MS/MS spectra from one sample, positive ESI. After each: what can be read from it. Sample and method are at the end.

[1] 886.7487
95.085: 7.8 (C7H11+), 109.101: 6.5 (C8H13+), 121.101: 4.1 (C9H13+), 123.117: 4.7 (C9H15+), 184.074: 14.3 (C9H12O4+•), 263.237: 6.1 (C18H31O+), 313.274: 10.2 (C19H37O3+), 575.504: 100.0 (C37H67O4+), 577.518: 6.1 (C37H69O4+)
-> Likely formula C55H96O7 ([M+NH4]+, ion C55H100NO7+). Likely class: Glycerolipids. RT = 1578 s

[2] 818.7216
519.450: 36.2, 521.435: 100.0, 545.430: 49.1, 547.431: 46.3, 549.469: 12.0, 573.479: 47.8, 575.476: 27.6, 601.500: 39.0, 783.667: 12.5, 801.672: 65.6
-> The ion is C51H96NO6+. Much of the strong signal is not assigned to this ion. RT = 1602 s

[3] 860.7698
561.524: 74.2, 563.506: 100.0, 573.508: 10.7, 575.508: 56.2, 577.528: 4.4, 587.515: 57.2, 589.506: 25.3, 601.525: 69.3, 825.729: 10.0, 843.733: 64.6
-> The ion is C54H102NO6+. This scan alone may not settle the call. RT = 1643 s

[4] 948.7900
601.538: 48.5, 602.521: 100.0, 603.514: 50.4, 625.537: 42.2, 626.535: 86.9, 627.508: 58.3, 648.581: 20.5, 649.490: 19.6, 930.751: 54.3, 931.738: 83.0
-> Ion formula probably C61H104NO6+. What was isolated is the M+2 isotope of that ion. RT = 1615 s

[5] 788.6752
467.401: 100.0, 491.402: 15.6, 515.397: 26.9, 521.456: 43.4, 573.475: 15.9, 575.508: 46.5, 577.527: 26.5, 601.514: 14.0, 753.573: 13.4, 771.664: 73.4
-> Ion formula probably C49H90NO6+. RT = 1552 s

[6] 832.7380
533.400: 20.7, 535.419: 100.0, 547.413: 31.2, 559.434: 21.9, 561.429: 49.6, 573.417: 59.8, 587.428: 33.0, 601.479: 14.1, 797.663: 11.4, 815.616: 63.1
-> The ion is C52H98NO6+. This scan alone may not settle the call. Much of the strong signal is not assigned to this ion. RT = 1615 s

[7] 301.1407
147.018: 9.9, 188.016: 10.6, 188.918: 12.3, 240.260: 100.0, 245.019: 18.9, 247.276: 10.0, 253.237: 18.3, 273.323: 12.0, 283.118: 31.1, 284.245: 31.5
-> Ion formula probably C16H22NaO4+. This scan alone may not settle the call. Much of the strong signal is not assigned to this ion. RT = 1573 s

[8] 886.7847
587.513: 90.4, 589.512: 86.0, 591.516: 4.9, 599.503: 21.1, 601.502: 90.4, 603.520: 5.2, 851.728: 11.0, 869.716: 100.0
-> Ion formula probably C56H104NO6+. RT = 1645 s

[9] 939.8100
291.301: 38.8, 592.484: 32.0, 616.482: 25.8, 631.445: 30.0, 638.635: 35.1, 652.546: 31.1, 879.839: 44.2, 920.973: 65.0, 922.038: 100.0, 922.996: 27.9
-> Ion formula probably C59H107N2O6+. This ion alone may not settle the call. RT = 1635 s

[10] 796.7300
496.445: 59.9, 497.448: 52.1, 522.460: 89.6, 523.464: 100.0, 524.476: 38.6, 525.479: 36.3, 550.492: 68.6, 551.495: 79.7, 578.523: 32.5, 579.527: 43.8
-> Ion formula probably C49H96NO6+. What was isolated is the M+2 isotope of that ion. RT = 1625 s

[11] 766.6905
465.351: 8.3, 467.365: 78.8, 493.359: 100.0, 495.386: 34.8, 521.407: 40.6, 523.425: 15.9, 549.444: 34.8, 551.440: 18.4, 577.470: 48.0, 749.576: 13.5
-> Ion formula probably C47H92NO6+. This scan alone may not settle the call. Much of the strong signal is not assigned to this ion. RT = 1598 s

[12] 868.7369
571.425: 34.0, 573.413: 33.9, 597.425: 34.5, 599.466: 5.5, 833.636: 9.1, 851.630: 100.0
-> The ion is C55H98NO6+. This scan alone may not settle the call. Much of the strong signal is not assigned to this ion. RT = 1575 s

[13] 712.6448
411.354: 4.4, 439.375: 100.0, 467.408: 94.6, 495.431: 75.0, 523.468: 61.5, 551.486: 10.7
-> The ion is C43H86NO6+. RT = 1554 s

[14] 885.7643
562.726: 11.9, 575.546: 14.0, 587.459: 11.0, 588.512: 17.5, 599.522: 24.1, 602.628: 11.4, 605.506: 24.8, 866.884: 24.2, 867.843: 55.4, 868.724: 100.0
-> Ion formula probably C55H101N2O6+. This ion alone may not settle the call. RT = 1605 s

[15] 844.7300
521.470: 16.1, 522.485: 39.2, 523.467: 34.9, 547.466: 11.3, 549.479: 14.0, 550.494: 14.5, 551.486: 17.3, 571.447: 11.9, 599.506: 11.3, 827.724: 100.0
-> Ion formula probably C53H96NO6+. What was isolated is the M+2 isotope of that ion. RT = 1588 s

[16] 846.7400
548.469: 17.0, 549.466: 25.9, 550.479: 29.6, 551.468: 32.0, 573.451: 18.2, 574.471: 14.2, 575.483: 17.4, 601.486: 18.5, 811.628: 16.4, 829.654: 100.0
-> Ion formula probably C53H98NO6+. What was isolated is the M+2 isotope of that ion. RT = 1609 s

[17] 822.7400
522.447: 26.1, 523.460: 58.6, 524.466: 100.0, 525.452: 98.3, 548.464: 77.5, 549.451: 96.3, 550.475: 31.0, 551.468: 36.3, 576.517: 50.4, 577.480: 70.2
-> Ion formula probably C51H98NO6+. What was isolated is the M+2 isotope of that ion. RT = 1635 s

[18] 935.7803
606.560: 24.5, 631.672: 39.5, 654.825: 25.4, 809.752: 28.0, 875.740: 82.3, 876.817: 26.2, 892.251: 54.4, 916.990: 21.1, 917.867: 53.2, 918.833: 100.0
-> Ion formula probably C59H103N2O6+. This ion alone may not settle the call. RT = 1585 s

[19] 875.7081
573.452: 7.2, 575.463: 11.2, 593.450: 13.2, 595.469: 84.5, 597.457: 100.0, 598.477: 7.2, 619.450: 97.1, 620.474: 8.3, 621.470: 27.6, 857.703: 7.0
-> The ion is C55H96NaO6+. This scan alone may not settle the call. RT = 1613 s

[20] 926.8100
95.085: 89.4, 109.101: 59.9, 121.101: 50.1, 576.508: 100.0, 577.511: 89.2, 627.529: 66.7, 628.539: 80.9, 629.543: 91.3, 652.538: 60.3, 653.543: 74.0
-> The ion is C59H106NO6+. What was isolated is the M+2 isotope of that ion. RT = 1645 s

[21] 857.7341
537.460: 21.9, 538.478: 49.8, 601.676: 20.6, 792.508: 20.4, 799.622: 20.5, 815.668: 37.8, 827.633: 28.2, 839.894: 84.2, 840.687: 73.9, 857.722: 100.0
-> Ion formula probably C53H97N2O6+. This ion alone may not settle the call. RT = 1571 s

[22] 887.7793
577.570: 15.3 (C42H73+), 587.513: 16.3, 589.482: 26.4 (C37H65O5+), 590.657: 14.3, 591.530: 19.1 (C33H71N2O6+), 600.591: 15.5 (C37H78NO4+), 604.527: 24.9, 605.563: 15.8 (C38H73N2O3+), 869.698: 53.6, 870.783: 100.0 (C55H102N2O5+•)
-> Ion formula probably C55H103N2O6+. This ion alone may not settle the call. RT = 1631 s

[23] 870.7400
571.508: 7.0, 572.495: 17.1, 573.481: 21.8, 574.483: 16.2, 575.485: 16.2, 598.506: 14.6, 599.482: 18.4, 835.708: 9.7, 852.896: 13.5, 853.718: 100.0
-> Ion formula probably C55H98NO6+. What was isolated is the M+2 isotope of that ion. RT = 1578 s

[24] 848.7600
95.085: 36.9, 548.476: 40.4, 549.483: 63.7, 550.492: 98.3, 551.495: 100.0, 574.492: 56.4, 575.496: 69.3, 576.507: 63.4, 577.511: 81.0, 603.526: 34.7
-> The ion is C53H100NO6+. What was isolated is the M+2 isotope of that ion. RT = 1629 s

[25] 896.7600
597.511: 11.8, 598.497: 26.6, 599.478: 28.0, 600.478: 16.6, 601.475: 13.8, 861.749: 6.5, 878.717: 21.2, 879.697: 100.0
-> The ion is C57H100NO6+. What was isolated is the M+2 isotope of that ion. RT = 1581 s

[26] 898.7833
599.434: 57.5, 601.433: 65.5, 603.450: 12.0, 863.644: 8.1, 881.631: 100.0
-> Ion formula probably C57H104NO6+. This scan alone may not settle the call. Much of the strong signal is not assigned to this ion. RT = 1637 s

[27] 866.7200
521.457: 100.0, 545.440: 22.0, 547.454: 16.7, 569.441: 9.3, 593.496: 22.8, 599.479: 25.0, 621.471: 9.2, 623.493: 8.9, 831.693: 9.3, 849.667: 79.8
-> Likely formula C55H92O6 ([M+NH4]+, ion C55H96NO6+). RT = 1576 s

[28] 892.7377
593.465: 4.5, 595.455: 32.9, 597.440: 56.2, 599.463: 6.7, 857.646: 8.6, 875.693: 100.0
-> Ion formula probably C57H98NO6+. RT = 1554 s

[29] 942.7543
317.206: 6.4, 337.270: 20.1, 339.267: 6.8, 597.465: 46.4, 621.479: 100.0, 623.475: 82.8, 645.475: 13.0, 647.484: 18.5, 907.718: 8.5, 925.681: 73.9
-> Ion formula probably C61H100NO6+. RT = 1567 s

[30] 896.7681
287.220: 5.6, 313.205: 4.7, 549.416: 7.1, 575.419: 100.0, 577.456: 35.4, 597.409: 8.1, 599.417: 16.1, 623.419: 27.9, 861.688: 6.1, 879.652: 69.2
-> Ion formula probably C57H102NO6+. Much of the strong signal is not assigned to this ion. RT = 1629 s

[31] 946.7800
599.512: 24.1, 601.505: 100.0 (C38H67NO4+•), 623.484: 4.4, 625.515: 12.5, 647.498: 16.0, 649.476: 15.9, 929.715: 41.1
-> Ion formula probably C61H104NO6+. This scan alone may not settle the call. RT = 1611 s

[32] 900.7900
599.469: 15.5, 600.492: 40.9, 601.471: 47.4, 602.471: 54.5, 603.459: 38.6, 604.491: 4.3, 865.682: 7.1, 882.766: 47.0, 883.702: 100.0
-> Ion formula probably C57H104NO6+. What was isolated is the M+2 isotope of that ion. RT = 1633 s

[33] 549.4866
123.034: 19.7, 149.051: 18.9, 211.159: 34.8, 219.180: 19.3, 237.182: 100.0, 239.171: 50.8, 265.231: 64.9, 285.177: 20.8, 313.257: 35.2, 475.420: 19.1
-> The ion is C35H65O4+. This scan alone may not settle the call. Much of the strong signal is not assigned to this ion. RT = 1632 s

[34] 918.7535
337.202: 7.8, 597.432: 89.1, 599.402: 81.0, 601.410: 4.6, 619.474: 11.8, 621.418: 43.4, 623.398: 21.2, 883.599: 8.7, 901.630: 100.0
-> Ion formula probably C59H100NO6+. This scan alone may not settle the call. Much of the strong signal is not assigned to this ion. RT = 1571 s

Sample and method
Instrument: LTQ Velos ETD
Sample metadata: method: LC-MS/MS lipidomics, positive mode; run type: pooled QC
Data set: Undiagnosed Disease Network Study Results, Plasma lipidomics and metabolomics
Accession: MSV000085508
